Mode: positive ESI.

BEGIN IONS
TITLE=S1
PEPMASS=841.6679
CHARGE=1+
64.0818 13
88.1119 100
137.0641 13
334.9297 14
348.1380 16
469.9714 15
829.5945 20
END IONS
Composition C51H94KO6+; not identified further. This ion alone may not settle the call. Much of the strong signal is not assigned to this ion. Elutes at 13.8 min. Energy setting: 22.5.

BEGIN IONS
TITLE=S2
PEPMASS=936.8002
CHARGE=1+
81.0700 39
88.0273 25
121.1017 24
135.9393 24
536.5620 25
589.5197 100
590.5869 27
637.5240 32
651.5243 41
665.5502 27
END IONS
Best ion formula, uncertain: C60H106NO6+. Estimated probability 0.83. Elutes at 13.9 min. Energy setting: 22.5.
Annotated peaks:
  81.0700 C6H9+
  121.1017 C9H13+
  589.5197 C38H69O4+
  590.5869 C39H76NO2+
  637.5240 C38H71NO6+•
  651.5243 C42H69NO4+•
  665.5502 C44H73O4+

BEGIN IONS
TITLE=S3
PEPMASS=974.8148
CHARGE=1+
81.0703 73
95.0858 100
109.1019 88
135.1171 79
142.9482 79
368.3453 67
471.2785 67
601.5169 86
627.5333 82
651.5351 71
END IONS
Best ion formula, uncertain: C63H108NO6+. Class: Glycerolipids. Estimated probability 0.80. Elutes at 13.9 min. Energy setting: 22.5.
Annotated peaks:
  81.0703 C6H9+
  95.0858 C7H11+
  109.1019 C8H13+
  135.1171 C10H15+
  368.3453 C27H44+•
  471.2785 C31H37NO3+•
  601.5169 C39H69O4+
  627.5333 C41H71O4+
  651.5351 C43H71O4+

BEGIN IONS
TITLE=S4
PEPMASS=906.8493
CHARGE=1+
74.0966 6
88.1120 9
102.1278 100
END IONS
Best ion formula, uncertain: C57H112NO6+. Class: Glycerolipids. Estimated probability 0.84. Elutes at 14.2 min. Energy setting: 22.5.

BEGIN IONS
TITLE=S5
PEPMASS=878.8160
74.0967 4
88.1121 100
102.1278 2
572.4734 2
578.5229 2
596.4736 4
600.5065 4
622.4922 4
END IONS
Best ion formula, uncertain: C55H108NO6+. Estimated probability 0.83. The spectrum may be mixed. Elutes at 14.1 min. Energy setting: 22.5.

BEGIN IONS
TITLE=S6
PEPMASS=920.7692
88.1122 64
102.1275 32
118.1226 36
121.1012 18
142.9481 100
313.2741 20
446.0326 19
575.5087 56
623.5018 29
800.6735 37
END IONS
Composition C59H102NO6+; not identified further. Estimated probability 0.92. Elutes at 13.8 min. Energy setting: 22.5.
Annotated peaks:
  121.1012 C9H13+
  313.2741 C19H37O3+
  623.5018 C41H67O4+
  800.6735 C50H90NO6+

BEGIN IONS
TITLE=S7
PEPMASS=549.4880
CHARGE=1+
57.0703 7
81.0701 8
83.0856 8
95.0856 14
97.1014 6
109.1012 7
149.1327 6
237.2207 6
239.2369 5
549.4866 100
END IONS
Best ion formula, uncertain: C35H65O4+. Estimated probability 0.88. Elutes at 13.9 min. Energy setting: 22.5.
Annotated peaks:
  57.0703 C4H9+
  81.0701 C6H9+
  83.0856 C6H11+
  95.0856 C7H11+
  97.1014 C7H13+
  109.1012 C8H13+
  149.1327 C11H17+
  237.2207 C16H29O+
  239.2369 C16H31O+
  549.4866 precursor

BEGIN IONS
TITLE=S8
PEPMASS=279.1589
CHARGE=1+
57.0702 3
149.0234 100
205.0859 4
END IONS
Likely formula C16H22O4 ([M+H]+, ion C16H23O4+). Class: Benzene and substituted derivatives. Estimated probability 0.77. Elutes at 14.0 min. Energy setting: 22.5.
Annotated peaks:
  149.0234 C8H5O3+
Candidates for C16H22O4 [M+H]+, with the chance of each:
  0.40 Dibutyl phthalate, CCCCOC(=O)c1ccccc1C(=O)OCCCC
  0.09 Diisobutyl phthalate, CC(C)COC(=O)c1ccccc1C(=O)OCC(C)C
  0.06 Butyl isobutyl phthalate, CCCCOC(=O)c1ccccc1C(=O)OCC(C)C
  0.06 Octyl hydrogen phthalate, CCCCCCCCOC(=O)c1ccccc1C(=O)O
  0.39 something else

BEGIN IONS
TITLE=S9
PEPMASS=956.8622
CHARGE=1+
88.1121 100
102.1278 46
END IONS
Best ion formula, uncertain: C61H114NO6+. A better scan would help confirm this. Estimated probability 0.74. Elutes at 14.2 min. Energy setting: 22.5.

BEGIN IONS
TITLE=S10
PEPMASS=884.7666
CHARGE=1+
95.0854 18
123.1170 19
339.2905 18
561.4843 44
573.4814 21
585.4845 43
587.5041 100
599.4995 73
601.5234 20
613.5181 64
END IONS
Likely formula C56H98O6 ([M+NH4]+, ion C56H102NO6+). Estimated probability 0.90. Elutes at 13.8 min. Energy setting: 22.5.
Annotated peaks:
  95.0854 C7H11+
  123.1170 C9H15+
  339.2905 C21H39O3+
  561.4843 C36H65O4+
  585.4845 C38H65O4+
  587.5041 C38H67O4+
  613.5181 C40H69O4+

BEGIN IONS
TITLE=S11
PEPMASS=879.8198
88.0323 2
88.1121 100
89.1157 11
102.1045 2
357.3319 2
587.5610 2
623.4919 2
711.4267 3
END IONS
Best ion formula, uncertain: C55H108NO6+. The selected precursor is its M+1 isotope peak. Estimated probability 0.82. The spectrum may be mixed. Elutes at 14.1 min. Energy setting: 22.5.

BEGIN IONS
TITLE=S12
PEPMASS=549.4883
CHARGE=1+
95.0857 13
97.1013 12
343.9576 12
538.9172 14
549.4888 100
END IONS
Best ion formula, uncertain: C35H65O4+. A better scan would help confirm this. Elutes at 14.1 min. Energy setting: 22.5.

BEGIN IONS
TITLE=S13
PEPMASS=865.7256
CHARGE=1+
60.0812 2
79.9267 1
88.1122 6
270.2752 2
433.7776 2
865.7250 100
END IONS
Composition C54H98NaO6+; not identified further. This ion alone may not settle the call. Elutes at 14.2 min. Energy setting: 22.5.

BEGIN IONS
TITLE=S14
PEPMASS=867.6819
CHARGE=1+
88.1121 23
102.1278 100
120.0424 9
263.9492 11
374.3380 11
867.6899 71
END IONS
Composition C53H96KO6+; not identified further. This ion alone may not settle the call. Much of the strong signal is not assigned to this ion. Elutes at 14.0 min. Energy setting: 22.5.

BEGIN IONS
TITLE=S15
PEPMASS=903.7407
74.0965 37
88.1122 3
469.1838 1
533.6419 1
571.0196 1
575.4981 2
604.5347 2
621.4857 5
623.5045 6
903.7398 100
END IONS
Composition C57H100NaO6+; not identified further. A better scan would help confirm this. Elutes at 14.0 min. Energy setting: 22.5.

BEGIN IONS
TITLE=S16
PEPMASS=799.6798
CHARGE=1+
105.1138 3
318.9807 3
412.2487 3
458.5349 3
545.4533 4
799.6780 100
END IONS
Best ion formula, uncertain: C51H91O6+. A better scan would help confirm this. Elutes at 13.9 min. Energy setting: 22.5.

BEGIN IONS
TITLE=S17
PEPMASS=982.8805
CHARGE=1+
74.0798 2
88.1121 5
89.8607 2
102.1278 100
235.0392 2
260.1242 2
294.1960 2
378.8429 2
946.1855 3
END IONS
Best ion formula, uncertain: C63H116NO6+. Estimated probability 0.80. Elutes at 14.0 min. Energy setting: 22.5.

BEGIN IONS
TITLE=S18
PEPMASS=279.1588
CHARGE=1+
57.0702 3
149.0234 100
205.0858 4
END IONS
Likely formula C16H22O4 ([M+H]+, ion C16H23O4+). Class: Benzene and substituted derivatives. Estimated probability 0.72. Elutes at 13.9 min. Energy setting: 22.5.
Annotated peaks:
  149.0234 C8H5O3+
Candidates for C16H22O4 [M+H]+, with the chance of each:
  0.44 Dibutyl phthalate, CCCCOC(=O)c1ccccc1C(=O)OCCCC
  0.08 Diisobutyl phthalate, CC(C)COC(=O)c1ccccc1C(=O)OCC(C)C
  0.05 Butyl isobutyl phthalate, CCCCOC(=O)c1ccccc1C(=O)OCC(C)C
  0.05 Octyl hydrogen phthalate, CCCCCCCCOC(=O)c1ccccc1C(=O)O
  0.38 something else

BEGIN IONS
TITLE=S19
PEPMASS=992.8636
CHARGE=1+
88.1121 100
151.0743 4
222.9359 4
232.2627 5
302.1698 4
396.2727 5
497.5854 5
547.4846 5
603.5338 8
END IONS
Best ion formula, uncertain: C64H114NO6+. Estimated probability 0.72. Elutes at 13.9 min. Energy setting: 22.5.
Annotated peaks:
  396.2727 C22H38NO5+
  547.4846 C39H63O+
  603.5338 C39H71O4+

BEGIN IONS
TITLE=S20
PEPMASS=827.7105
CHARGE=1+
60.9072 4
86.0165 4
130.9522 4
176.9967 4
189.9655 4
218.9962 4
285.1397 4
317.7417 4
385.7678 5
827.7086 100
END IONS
Composition C51H96NaO6+; not identified further. This ion alone may not settle the call. Elutes at 14.1 min. Energy setting: 22.5.

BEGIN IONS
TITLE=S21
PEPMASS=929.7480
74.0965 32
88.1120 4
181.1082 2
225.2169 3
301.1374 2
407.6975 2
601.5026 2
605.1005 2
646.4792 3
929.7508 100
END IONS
Best ion formula, uncertain: C59H100NaO6+. The selected precursor is its M+2 isotope peak. Elutes at 14.0 min. Energy setting: 22.5.

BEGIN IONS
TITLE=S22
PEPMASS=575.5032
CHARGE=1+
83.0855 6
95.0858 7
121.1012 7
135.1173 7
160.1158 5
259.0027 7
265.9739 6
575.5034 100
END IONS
Likely formula C37H68O5 ([M+H-H2O]+, ion C37H67O4+). A better scan would help confirm this. Estimated probability 0.70. Elutes at 14.0 min. Energy setting: 22.5.
Annotated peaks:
  83.0855 C6H11+
  95.0858 C7H11+
  121.1012 C9H13+
  135.1173 C10H15+
  575.5034 precursor

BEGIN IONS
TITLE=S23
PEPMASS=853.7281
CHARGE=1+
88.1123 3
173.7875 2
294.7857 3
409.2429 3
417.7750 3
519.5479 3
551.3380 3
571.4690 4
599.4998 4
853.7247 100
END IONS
Composition C53H98NaO6+; not identified further. This ion alone may not settle the call. Elutes at 14.1 min. Energy setting: 22.5.

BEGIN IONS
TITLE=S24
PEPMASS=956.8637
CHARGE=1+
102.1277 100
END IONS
Best ion formula, uncertain: C61H114NO6+. Class: Glycerolipids. Estimated probability 0.81. Elutes at 13.9 min. Energy setting: 22.5.

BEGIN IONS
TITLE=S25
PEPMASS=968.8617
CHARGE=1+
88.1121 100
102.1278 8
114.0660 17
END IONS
By mass alone: 114.0660 C4H8N3O+, 102.1278 C6H16N+, 88.1121 C5H14N+. No confident formula. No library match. Elutes at 13.9 min. Energy setting: 22.5.

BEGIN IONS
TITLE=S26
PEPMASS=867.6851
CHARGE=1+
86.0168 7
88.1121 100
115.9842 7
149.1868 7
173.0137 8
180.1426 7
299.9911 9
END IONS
Composition C53H96KO6+; not identified further. This ion alone may not settle the call. The spectrum may be mixed. Elutes at 14.1 min. Energy setting: 22.5.

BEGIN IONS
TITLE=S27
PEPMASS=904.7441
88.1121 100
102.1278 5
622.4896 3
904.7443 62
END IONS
Composition C57H100NaO6+; not identified further. The selected precursor is its M+1 isotope peak. The spectrum may be mixed. Elutes at 14.1 min. Energy setting: 22.5.

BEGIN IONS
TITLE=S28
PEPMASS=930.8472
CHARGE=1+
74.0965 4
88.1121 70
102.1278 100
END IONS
Best ion formula, uncertain: C59H112NO6+. Estimated probability 0.65. Elutes at 14.0 min. Energy setting: 22.5.

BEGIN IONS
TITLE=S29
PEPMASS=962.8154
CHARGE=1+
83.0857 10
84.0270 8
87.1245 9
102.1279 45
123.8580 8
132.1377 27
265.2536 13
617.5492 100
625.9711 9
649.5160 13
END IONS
Best ion formula, uncertain: C62H108NO6+. Estimated probability 0.86. Elutes at 14.2 min. Energy setting: 22.5.
Annotated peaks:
  83.0857 C6H11+
  265.2536 C18H33O+
  617.5492 C40H73O4+
  649.5160 C43H69O4+

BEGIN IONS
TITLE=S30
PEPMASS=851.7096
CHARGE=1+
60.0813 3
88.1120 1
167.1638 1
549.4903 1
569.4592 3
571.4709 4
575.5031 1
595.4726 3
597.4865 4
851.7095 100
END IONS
Likely formula C53H96O6 ([M+Na]+, ion C53H96NaO6+). Class: Glycerolipids. A better scan would help confirm this. Estimated probability 0.79. Elutes at 14.0 min. Energy setting: 22.5.
Annotated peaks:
  549.4903 C35H65O4+
  569.4592 C37H61O4+
  595.4726 C37H64NaO4+
  851.7095 precursor

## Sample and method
Organism: Homo sapiens
Acquired on: Thermo Q Exactive Orbitrap
Study design: Monophasic lipid extraction was characterised in HepG2 cancer cells. Cells were treated with a desaturase inhibitor for 24 h and compared with untreated controls to see changes in lipid families.
Strain: HepG2
Material: HepG2 cells
Time: 24 h
Treatment: untreated control
Method: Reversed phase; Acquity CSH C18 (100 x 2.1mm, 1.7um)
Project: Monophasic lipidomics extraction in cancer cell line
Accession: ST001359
